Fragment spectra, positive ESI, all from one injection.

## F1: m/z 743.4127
(70.0659, 72) [C4H8N+] (119.0860, 10) [C9H11+] (136.1122, 19) [C9H14N+] (182.1179, 100) [C10H16NO2+] (184.1336, 30) [C10H18NO2+] (209.1321, 17) (223.1487, 30) [C17H19+] (251.1433, 38) [C18H19O+] (432.2545, 30) [C28H34NO3+] (563.3484, 20)
Annotation?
Tentatively CC(C=CC=CC=CCNC(=O)C(CC(C)C)OC1OC(CO)C(O)C(O)C1O)=CC=CC=C(C)C(O)CC(=O)NC(C)=CC=CC=CC(C)C(=O)O or a related isomer (C40H58N2O11, [M+H]+). Confidence 0.51. Elutes at 821 s.
Ranked candidates for C40H58N2O11 [M+H]+: CC(C=CC=CC=CCNC(=O)C(CC(C)C)OC1OC(CO)C(O)C(O)C1O)=CC=CC=C(C)C(O)CC(=O)NC(C)=CC=CC=CC(C)C(=O)O 25%; CC(C=CC=CC=CCNC(=O)C(O)CC(C)C)=CC=CC=C(C)C(O)CC(=O)NC(C)=CC=CC=CC(C)C(=O)OC1OC(CO)C(O)C(O)C1O 3%; none of these 72%

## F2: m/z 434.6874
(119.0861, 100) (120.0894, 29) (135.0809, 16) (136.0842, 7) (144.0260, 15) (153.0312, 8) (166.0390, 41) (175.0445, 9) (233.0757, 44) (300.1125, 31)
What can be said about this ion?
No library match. Formula: undetermined. Small ions: 135.0809 C9H11O+, 119.0861 C9H11+. Elutes at 822 s.

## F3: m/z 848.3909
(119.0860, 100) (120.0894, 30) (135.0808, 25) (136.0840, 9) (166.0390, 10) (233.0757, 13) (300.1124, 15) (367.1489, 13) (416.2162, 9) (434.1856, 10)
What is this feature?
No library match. Formula: undetermined. Small ions: 135.0808 C9H11O+, 119.0860 C9H11+. Elutes at 823 s.

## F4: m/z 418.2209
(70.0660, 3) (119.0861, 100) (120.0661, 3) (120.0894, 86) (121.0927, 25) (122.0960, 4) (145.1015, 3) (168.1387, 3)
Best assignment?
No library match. Formula: undetermined. Small ions: 119.0861 C9H11+. Elutes at 823 s.

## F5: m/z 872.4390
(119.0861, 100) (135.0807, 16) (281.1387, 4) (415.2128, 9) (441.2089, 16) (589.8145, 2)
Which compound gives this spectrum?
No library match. Formula: undetermined. Small ions: 135.0807 C9H11O+, 119.0861 C9H11+. Elutes at 824 s.

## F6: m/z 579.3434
(68.0504, 32) [C4H6N+] (70.0660, 39) [C4H8N+] (119.0860, 27) [C9H11+] (135.0445, 42) [C8H7O2+] (136.1124, 22) [C9H14N+] (145.1016, 37) [C11H13+] (182.1183, 100) [C10H16NO2+] (221.1331, 21) [C17H17+] (239.1437, 39) [C17H19O+] (267.1388, 20) [C18H19O2+]
What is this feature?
Ion formula probably C34H47N2O6+. Confidence 0.81. Elutes at 824 s.

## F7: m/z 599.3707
(70.0660, 83) [C4H8N+] (119.0861, 17) [C9H11+] (136.1127, 17) [C9H14N+] (145.1016, 11) [C11H13+] (159.1171, 12) [C12H15+] (164.1075, 18) [C10H14NO+] (182.1181, 100) [C10H16NO2+] (223.1484, 16) [C17H19+] (241.1591, 13) [C17H21O+] (251.1436, 17) [C18H19O+]
Best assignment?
Ion formula probably C34H51N2O7+. Confidence 0.78. Elutes at 825 s.

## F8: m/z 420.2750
(79.0550, 43) [C6H7+] (91.0550, 37) [C7H7+] (105.0705, 50) [C8H9+] (117.0704, 58) [C9H9+] (129.0704, 49) [C10H9+] (133.1017, 50) [C10H13+] (155.0860, 34) [C12H11+] (183.0809, 43) [C13H11O+] (231.1245, 100) [C11H19O5+] (374.1616, 74)
What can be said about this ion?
Tentatively Macrolactin A, CC1CCCC=CC=CC(O)CC(O)CC=CC=CC(O)CC=CC=CC(=O)O1 or a related isomer (C24H34O5, [M+NH4]+). Confidence 0.50. Elutes at 825 s.
Ranked candidates for C24H34O5 [M+NH4]+: Macrolactin A, CC1CCCC=CC=CC(O)CC(O)CC=CC=CC(O)CC=CC=CC(=O)O1 27%; Macrolactin G, CC1CCCC=CC=CC(O)CC(O)CC=CC(O)C=CCC=CC=CC(=O)O1 5%; Macrolactin L, CC1CCCC(O)C=CC2C(O)CC(O)CC2C=CC=CCC=CC=CC(=O)O1 3%; none of these 65%

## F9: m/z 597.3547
(70.0659, 28) [C4H8N+] (119.0860, 22) [C9H11+] (136.1128, 24) [C9H14N+] (145.1014, 22) [C11H13+] (157.1016, 23) [C12H13+] (164.1073, 17) [C10H14NO+] (182.1181, 100) [C10H16NO2+] (197.1329, 18) [C15H17+] (215.1436, 33) [C15H19O+] (239.1438, 20) [C17H19O+]
Best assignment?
Ion formula probably C34H49N2O7+. Confidence 0.63. Elutes at 826 s.

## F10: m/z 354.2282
(57.0708, 10) [C4H9+] (85.0292, 100) [C4H5O2+] (103.0760, 20) [C5H11O2+] (109.1019, 10) [C8H13+] (175.1123, 21) [C12H15O+] (203.1072, 12) (221.1178, 96) [C13H17O3+] (227.0818, 12) (255.0770, 15) (277.1807, 23) [C17H25O3+ (C2H7NO2 lost)]
Identity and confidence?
Ion formula probably C19H32NO5+. Confidence 0.80. Elutes at 827 s.

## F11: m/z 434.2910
(67.0552, 11) [C5H7+] (79.0549, 27) [C6H7+] (81.0707, 11) [C6H9+] (117.0704, 25) [C9H9+] (119.0862, 100) [C9H11+] (120.0892, 42) (131.0858, 18) [C10H11+] (135.0810, 22) [C9H11O+] (166.0389, 12) (233.0761, 24)
Which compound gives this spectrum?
Ion formula probably C25H40NO5+. Confidence 0.87. Elutes at 827 s.
Ranked candidates: Remiprostol, COC(=O)CCC=CCCC1C(=O)CC(O)C1C=CCC(C)(O)C=CC1=CCCC1 as [M+NH4]+ 17%; Korormicin, CCCCCCCCC1OC1CC=CC=CC(O)CC(=O)NC1=CC(C)(CC)OC1=O as [M+H]+ 5%; none of these 78%

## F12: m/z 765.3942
(316.1382, 4) (380.2202, 4) [C22H31NNaO3+] (448.2304, 4) (450.2108, 47) [C21H33NNaO8+] (540.2949, 5) [C29H43NNaO7+] (542.2744, 92) [C28H41NNaO8+] (584.2855, 4) [C30H43NNaO9+] (659.1497, 4) (673.3307, 26) (765.3956, 100) [C40H58N2NaO11+ precursor]
Identity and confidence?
C40H58N2NaO11+; most likely C40H58N2O11 as [M+Na]+. No structure assigned. This ion alone may not settle the call. Confidence 0.72. Elutes at 827 s.

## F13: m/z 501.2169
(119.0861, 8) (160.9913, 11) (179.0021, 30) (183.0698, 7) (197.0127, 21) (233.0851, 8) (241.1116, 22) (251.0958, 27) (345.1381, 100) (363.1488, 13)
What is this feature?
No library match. Tentative formulas, best first: C24H37O9S+, score 0.17. Small ions: 119.0861 C9H11+. Elutes at 831 s.

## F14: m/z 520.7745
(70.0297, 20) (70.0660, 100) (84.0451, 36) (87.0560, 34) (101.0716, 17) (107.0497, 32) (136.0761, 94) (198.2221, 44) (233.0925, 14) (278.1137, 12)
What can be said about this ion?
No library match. Formula: undetermined. Small ions: 136.0761 C8H10NO+, 107.0497 C7H7O+, 101.0716 C4H9N2O+, 87.0560 C3H7N2O+, 84.0451 C4H6NO+. Commonly read as 136.0761 (tyrosine immonium), 84.0451 (glutamate or glutamine fragment), though other structures fit. Elutes at 833 s.

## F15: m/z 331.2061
(67.0552, 4) [C5H7+] (81.0706, 4) [C6H9+] (105.0705, 5) [C8H9+] (133.1016, 5) [C10H13+] (145.1015, 4) [C11H13+] (221.0965, 14) [C16H13O+] (221.1335, 4) [C17H17+] (235.1125, 8) [C17H15O+ (C7H12 lost)] (313.1952, 12) (331.2064, 100) [C24H27O+ precursor]
Identity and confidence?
Ion formula probably C24H27O+. This ion alone may not settle the call. Confidence 0.83. Elutes at 834 s.

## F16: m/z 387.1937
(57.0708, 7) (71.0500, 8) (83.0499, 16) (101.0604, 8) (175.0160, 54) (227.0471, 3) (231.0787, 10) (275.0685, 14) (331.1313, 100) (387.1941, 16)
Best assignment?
Ion formula probably C21H27N2O5+. Elutes at 838 s.

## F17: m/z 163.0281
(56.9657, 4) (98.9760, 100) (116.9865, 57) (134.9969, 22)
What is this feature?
Reads as inorganic or metal-containing ion. Confidence 0.80. Elutes at 839 s.

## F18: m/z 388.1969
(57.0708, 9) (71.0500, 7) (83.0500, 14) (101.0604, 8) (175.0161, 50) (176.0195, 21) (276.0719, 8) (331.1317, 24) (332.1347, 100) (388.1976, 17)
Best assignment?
Ion formula probably C21H27N2O5+. The selected precursor is its M+1 isotope peak. Elutes at 839 s.

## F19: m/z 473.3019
(70.0660, 100) [C4H8N+] (84.0814, 15) [C5H10N+] (143.0859, 9) [C11H11+] (157.1014, 20) [C12H13+] (184.1337, 9) [C10H18NO2+] (211.1488, 40) [C16H19+] (225.1641, 24) [C17H21+] (253.1595, 59) [C18H21O+] (342.2067, 39) [C21H28NO3+] (384.2527, 16)
What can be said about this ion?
Ion formula probably C27H41N2O5+. This ion alone may not settle the call. Confidence 0.68. Elutes at 840 s.

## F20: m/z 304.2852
(56.0505, 15) [C3H6N+] (57.0708, 11) [C4H9+] (58.0661, 17) [C3H8N+] (71.0864, 14) [C5H11+] (74.0609, 20) [C3H8NO+] (85.1019, 9) [C6H13+] (118.0866, 5) [C5H12NO2+] (122.0817, 69) [C4H12NO3+] (256.2643, 3) [C16H34NO+ (CH4O2 lost)] (304.2854, 100) [C17H38NO3+ precursor]
Which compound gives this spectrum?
Tentatively N,N-bis(2-hydroxyethyl)tridecan-1-amine oxide, CCCCCCCCCCCCC[N+]([O-])(CCO)CCO or a related isomer (C17H37NO3, [M+H]+). Confidence 0.51. Elutes at 840 s.
Ranked candidates for C17H37NO3 [M+H]+: N,N-bis(2-hydroxyethyl)tridecan-1-amine oxide, CCCCCCCCCCCCC[N+]([O-])(CCO)CCO 51%; CCCCCCCCCCCC(C)[N+]([O-])(CCO)CCO (in silico) 3%; none of these 46%

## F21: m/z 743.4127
(70.0660, 78) [C4H8N+] (136.1124, 11) [C9H14N+] (162.0914, 13) [C10H12NO+] (182.1181, 100) [C10H16NO2+] (184.1340, 24) [C10H18NO2+] (223.1484, 12) [C17H19+] (251.1432, 49) [C18H19O+] (382.2384, 19) [C24H32NO3+] (432.2552, 42) [C28H34NO3+] (563.3494, 24) [C34H47N2O5+]
Identity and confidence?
Tentatively CC(C=CC=CC=CCNC(=O)C(CC(C)C)OC1OC(CO)C(O)C(O)C1O)=CC=CC=C(C)C(O)CC(=O)NC(C)=CC=CC=CC(C)C(=O)O or a related isomer (C40H58N2O11, [M+H]+). Confidence 0.51. Elutes at 843 s.
Ranked candidates for C40H58N2O11 [M+H]+: CC(C=CC=CC=CCNC(=O)C(CC(C)C)OC1OC(CO)C(O)C(O)C1O)=CC=CC=C(C)C(O)CC(=O)NC(C)=CC=CC=CC(C)C(=O)O 25%; CC(C=CC=CC=CCNC(=O)C(O)CC(C)C)=CC=CC=C(C)C(O)CC(=O)NC(C)=CC=CC=CC(C)C(=O)OC1OC(CO)C(O)C(O)C1O 3%; none of these 72%

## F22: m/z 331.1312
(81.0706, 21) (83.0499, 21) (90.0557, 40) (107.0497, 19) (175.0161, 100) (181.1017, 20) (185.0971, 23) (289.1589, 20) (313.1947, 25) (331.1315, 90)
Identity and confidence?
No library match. Formula: undetermined. Small ions: 107.0497 C7H7O+, 90.0557 C3H8NO2+, 83.0499 C5H7O+, 81.0706 C6H9+. Elutes at 844 s.

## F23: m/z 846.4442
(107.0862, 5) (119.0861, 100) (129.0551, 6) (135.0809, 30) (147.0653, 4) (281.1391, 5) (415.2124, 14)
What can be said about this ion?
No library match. Formula: undetermined. Small ions: 135.0809 C9H11O+, 129.0551 C6H9O3+, 119.0861 C9H11+. Elutes at 845 s.

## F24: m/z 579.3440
(68.0503, 33) [C4H6N+] (70.0660, 50) [C4H8N+] (109.0654, 30) [C7H9O+] (119.0860, 28) [C9H11+] (135.0444, 70) [C8H7O2+] (136.1125, 31) [C9H14N+] (145.1015, 40) [C11H13+] (182.1182, 100) [C10H16NO2+] (239.1441, 57) [C17H19O+] (579.3440, 38) [C34H47N2O6+ precursor]
Annotation?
Ion formula probably C34H47N2O6+. Confidence 0.81. Elutes at 845 s.

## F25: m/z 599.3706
(70.0660, 100) [C4H8N+] (133.1014, 8) [C10H13+] (136.1123, 7) [C9H14N+] (182.1182, 53) [C10H16NO2+] (184.1338, 21) [C10H18NO2+] (199.1484, 7) [C15H19+] (209.1327, 9) [C16H17+] (223.1485, 7) [C17H19+] (251.1437, 8) [C18H19O+] (449.2814, 8) [C28H37N2O3+]
Annotation?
Ion formula probably C34H51N2O7+. Confidence 0.78. Elutes at 846 s.

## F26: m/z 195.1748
(57.0708, 25) [C4H9+] (98.9760, 38) (116.9864, 26) (131.0020, 3) (134.9968, 11) (139.1121, 100) [C9H15O+ (C4H8 lost)] (149.0125, 4) (167.0708, 4) (195.1749, 68) [C13H23O+ precursor]
Identity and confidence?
C13H23O+; most likely C13H22O as [M+H]+. No structure assigned. Confidence 0.76. Elutes at 847 s.

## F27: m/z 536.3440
(60.0453, 19) [C2H6NO+] (84.0815, 5) [C5H10N+] (87.0560, 2) (88.0400, 11) [C3H6NO2+] (95.0862, 2) (106.0505, 100) [C3H8NO3+] (136.0761, 10) [C8H10NO+] (338.2699, 4) (356.2804, 45) [C20H38NO4+]
Best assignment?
Ion formula probably C26H50NO10+. A better scan would help confirm this. Confidence 0.80. Elutes at 848 s.

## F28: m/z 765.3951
(309.0905, 5) [C20H14NaO2+] (380.2223, 5) (448.2291, 5) (450.2103, 34) [C21H33NNaO8+] (490.7552, 4) (540.2942, 6) [C29H43NNaO7+] (542.2739, 58) [C28H41NNaO8+] (584.2830, 7) (673.3320, 19) [C33H50N2NaO11+ (C7H8 lost)] (765.3956, 100) [C40H58N2NaO11+ precursor]
Best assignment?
Ion formula probably C40H58N2NaO11+. This ion alone may not settle the call. Confidence 0.71. Elutes at 849 s.

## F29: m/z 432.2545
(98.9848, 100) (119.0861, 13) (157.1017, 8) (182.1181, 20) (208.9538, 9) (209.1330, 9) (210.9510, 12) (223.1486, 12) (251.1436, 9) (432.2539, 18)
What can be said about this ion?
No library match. Formula: undetermined. Small ions: 157.1017 C12H13+, 119.0861 C9H11+. Elutes at 850 s.

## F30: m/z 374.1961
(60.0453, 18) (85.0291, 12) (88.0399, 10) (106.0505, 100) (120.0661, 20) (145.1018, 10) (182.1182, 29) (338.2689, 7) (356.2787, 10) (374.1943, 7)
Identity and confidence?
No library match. Tentative formulas, best first: C21H28NO5+, score 0.23. Small ions: 145.1018 C11H13+, 120.0661 C4H10NO3+, 106.0505 C3H8NO3+, 88.0399 C3H6NO2+, 85.0291 C4H5O2+. Elutes at 850 s.

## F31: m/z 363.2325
(69.0343, 13) [C4H5O+] (85.0291, 48) [C4H5O2+] (97.0291, 18) [C5H5O2+] (119.0860, 29) [C9H11+] (121.0653, 17) [C8H9O+] (136.1124, 31) (143.0859, 19) [C11H11+] (164.1074, 23) (182.1180, 100) (251.1435, 19) [C18H19O+]
Annotation?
Ion formula probably C25H31O2+. This ion alone may not settle the call. Confidence 0.88. Elutes at 854 s.

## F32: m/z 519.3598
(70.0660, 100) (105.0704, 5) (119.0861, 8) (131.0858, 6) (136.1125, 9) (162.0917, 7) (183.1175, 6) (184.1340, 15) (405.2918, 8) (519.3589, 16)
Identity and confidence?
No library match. Formula: undetermined. Small ions: 136.1125 C9H14N+, 131.0858 C10H11+, 119.0861 C9H11+, 105.0704 C8H9+. Elutes at 857 s.

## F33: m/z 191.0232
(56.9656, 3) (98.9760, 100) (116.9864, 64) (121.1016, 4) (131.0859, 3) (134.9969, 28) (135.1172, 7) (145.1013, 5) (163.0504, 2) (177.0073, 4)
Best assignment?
Reads as calcium adduct ion (CaC5H11O5+). A better scan would help confirm this. Confidence 0.87. Elutes at 857 s.

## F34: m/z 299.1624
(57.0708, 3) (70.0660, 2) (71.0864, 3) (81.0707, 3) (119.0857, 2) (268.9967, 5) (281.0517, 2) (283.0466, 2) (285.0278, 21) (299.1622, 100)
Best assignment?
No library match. Formula: undetermined. Small ions: 119.0857 C9H11+, 81.0707 C6H9+. Elutes at 857 s.

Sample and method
Organism: Bacillus amyloliquefaciens
Acquired on: Q Exactive
Study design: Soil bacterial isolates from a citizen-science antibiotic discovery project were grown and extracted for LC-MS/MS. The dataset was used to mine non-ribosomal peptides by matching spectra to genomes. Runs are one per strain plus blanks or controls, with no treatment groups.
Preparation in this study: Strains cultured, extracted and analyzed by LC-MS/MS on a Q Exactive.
Strain: GZYCT-4
Data set: Tiny Earth JGI strains Batch 1
